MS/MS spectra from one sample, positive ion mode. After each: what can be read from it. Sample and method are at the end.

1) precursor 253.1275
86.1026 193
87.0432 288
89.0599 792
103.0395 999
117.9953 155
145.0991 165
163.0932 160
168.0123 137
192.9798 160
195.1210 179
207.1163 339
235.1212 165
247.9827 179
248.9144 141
Ion formula probably C10H21O7+. tR 120 s.

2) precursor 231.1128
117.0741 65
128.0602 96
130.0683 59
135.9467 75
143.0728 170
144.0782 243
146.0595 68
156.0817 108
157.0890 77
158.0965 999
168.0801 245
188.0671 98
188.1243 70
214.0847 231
Tentatively Tetrahydroharman-3-carboxylic acid, CC1NC(C(=O)O)Cc2c1[nH]c1ccccc21 or a related isomer (C13H14N2O2, [M+H]+). Confidence 0.56. tR 121 s.
Fragment ions: 143.0728 C10H9N+•; 146.0595 C9H8NO+ (loss of C4H7NO); 158.0965 C11H12N+ (loss of C2H3NO2); 168.0801 C12H10N+ (loss of CH5NO2); 214.0847 C13H12NO2+ (loss of NH3)
Candidates for C13H14N2O2 [M+H]+, with the chance of each: Tetrahydroharman-3-carboxylic acid, CC1NC(C(=O)O)Cc2c1[nH]c1ccccc21 (0.34); CC1NCC(C(=O)O)c2c1[nH]c1ccccc21 (0.04); not listed (0.62)

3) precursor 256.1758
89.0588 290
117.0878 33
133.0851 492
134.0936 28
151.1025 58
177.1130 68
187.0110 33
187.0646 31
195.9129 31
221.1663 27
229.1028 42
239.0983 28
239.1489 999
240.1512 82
Ion formula probably C10H26NO6+. This scan alone may not settle the call. tR 121 s.

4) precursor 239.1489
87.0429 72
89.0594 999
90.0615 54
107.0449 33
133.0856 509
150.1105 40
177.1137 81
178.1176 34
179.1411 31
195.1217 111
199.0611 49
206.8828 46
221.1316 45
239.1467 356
Tentatively pentaethylene glycol, OCCOCCOCCOCCOCCO or a related isomer (C10H22O6, [M+H]+). Confidence 0.57. tR 124 s.
Fragment ions: 87.0429 C4H7O2+; 89.0594 C4H9O2+; 133.0856 C6H13O3+; 195.1217 C8H19O5+ (loss of C2H4O); 239.1467 C10H23O6+ (precursor)
Candidates for C10H22O6 [M+H]+, with the chance of each: pentaethylene glycol, OCCOCCOCCOCCOCCO (0.45); not listed (0.55)

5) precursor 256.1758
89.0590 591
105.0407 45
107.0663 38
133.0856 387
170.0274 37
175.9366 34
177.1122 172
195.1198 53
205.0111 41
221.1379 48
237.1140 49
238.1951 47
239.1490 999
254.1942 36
Ion formula probably C10H26NO6+. This scan alone may not settle the call. Confidence 0.77. tR 124 s.
Fragment ions: 89.0590 C4H9O2+; 133.0856 C6H13O3+; 177.1122 C8H17O4+ (loss of C2H9NO2); 221.1379 C10H21O5+ (loss of H2O + NH3)
Candidates for C10H22O6 [M+NH4]+, with the chance of each: pentaethylene glycol, OCCOCCOCCOCCOCCO (0.14); not listed (0.86)

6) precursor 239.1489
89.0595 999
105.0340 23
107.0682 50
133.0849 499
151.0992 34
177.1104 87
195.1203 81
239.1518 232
Tentatively pentaethylene glycol, OCCOCCOCCOCCOCCO or a related isomer (C10H22O6, [M+H]+). This scan alone may not settle the call. Confidence 0.53. tR 125 s.
Fragment ions: 89.0595 C4H9O2+; 133.0849 C6H13O3+; 177.1104 C8H17O4+ (loss of C2H6O2)
Candidates for C10H22O6 [M+H]+, with the chance of each: pentaethylene glycol, OCCOCCOCCOCCOCCO (0.40); not listed (0.60)

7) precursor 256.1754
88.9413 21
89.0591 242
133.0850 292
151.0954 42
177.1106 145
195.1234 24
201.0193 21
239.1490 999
Ion formula probably C10H26NO6+. This scan alone may not settle the call. tR 125 s.

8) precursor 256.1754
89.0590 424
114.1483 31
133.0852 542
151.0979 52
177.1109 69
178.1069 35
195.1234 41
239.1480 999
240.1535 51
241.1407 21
[M+NH4]+ of C10H22O6, probably pentaethylene glycol, OCCOCCOCCOCCOCCO. Class: Organooxygen compounds. Confidence 0.89. tR 126 s.
Fragment ions: 89.0590 C4H9O2+; 133.0852 C6H13O3+; 177.1109 C8H17O4+ (loss of C2H9NO2); 239.1480 C10H23O6+ (loss of NH3)
Candidates for C10H22O6 [M+NH4]+, with the chance of each: pentaethylene glycol, OCCOCCOCCOCCOCCO (0.89); not listed (0.11)

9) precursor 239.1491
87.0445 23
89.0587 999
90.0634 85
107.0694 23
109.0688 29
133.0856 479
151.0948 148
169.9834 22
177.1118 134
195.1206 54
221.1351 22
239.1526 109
[M+H]+ of C10H22O6, probably pentaethylene glycol, OCCOCCOCCOCCOCCO. Confidence 0.89. tR 127 s.
Fragment ions: 89.0587 C4H9O2+; 133.0856 C6H13O3+; 151.0948 C6H15O4+ (loss of C4H8O2); 177.1118 C8H17O4+ (loss of C2H6O2)
Candidates for C10H22O6 [M+H]+, with the chance of each: pentaethylene glycol, OCCOCCOCCOCCOCCO (0.89); not listed (0.11)

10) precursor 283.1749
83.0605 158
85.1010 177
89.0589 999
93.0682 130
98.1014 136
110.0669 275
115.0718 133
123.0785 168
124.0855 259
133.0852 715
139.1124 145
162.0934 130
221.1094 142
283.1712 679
Low-mass fragments fit 133.0852 C6H13O3+, 89.0589 C4H9O2+, 85.1010 C6H13+, 83.0605 C4H7N2+. Possible markers: 133.0852 (polyethylene glycol unit), 89.0589 (polyethylene glycol unit). Candidate ion formulas, none certain: C12H27O7+, score 0.16. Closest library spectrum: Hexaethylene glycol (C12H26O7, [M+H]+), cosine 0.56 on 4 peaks; too weak to name it. tR 129 s.

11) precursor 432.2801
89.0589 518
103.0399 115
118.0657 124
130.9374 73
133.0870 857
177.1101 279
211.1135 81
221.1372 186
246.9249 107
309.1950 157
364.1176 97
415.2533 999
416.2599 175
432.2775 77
Ion formula probably C18H42NO10+. Confidence 0.80. tR 129 s.
Fragment ions: 89.0589 C4H9O2+; 133.0870 C9H11N+•; 221.1372 C10H21O5+; 415.2533 C18H39O10+ (loss of NH3); 432.2775 C18H42NO10+ (precursor)

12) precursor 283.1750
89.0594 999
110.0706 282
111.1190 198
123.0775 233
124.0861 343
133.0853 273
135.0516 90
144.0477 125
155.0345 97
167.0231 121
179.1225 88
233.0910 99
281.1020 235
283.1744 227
[M+H]+ of C12H26O7; best candidate, uncertain: Hexaethylene glycol, OCCOCCOCCOCCOCCOCCO. tR 131 s.

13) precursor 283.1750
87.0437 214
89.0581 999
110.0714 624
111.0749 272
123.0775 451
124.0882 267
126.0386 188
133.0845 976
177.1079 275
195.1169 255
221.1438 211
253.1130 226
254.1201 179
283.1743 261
Ion formula probably C12H27O7+. Much of the strong signal is not assigned to this ion. tR 131 s.

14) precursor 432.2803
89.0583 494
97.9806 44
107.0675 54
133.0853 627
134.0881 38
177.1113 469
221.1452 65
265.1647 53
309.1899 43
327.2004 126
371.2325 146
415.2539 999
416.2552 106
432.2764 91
Ion formula probably C18H42NO10+. This scan alone may not settle the call. Confidence 0.78. tR 131 s.
Fragment ions: 89.0583 C4H9O2+; 133.0853 C6H13O3+; 177.1113 C8H17O4+; 327.2004 C14H31O8+; 432.2764 C18H42NO10+ (precursor)

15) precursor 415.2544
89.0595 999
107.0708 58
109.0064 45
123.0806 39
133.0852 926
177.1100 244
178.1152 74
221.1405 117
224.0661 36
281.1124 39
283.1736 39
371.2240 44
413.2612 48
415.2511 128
[M+H]+ of C18H38O10, probably Nonaethylene glycol, OCCOCCOCCOCCOCCOCCOCCOCCOCCO. This scan alone may not settle the call. Confidence 0.89. tR 131 s.
Fragment ions: 89.0595 C4H9O2+; 133.0852 C6H13O3+; 415.2511 C18H39O10+ (precursor)
Candidates for C18H38O10 [M+H]+, with the chance of each: Nonaethylene glycol, OCCOCCOCCOCCOCCOCCOCCOCCOCCO (0.89); not listed (0.11)

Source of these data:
Organism: Homo sapiens
Instrument: maXis
Study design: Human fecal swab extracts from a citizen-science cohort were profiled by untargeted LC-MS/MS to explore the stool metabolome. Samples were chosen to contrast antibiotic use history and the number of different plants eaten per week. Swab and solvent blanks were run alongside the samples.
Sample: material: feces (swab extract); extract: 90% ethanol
Data set: AMG 500 09202016
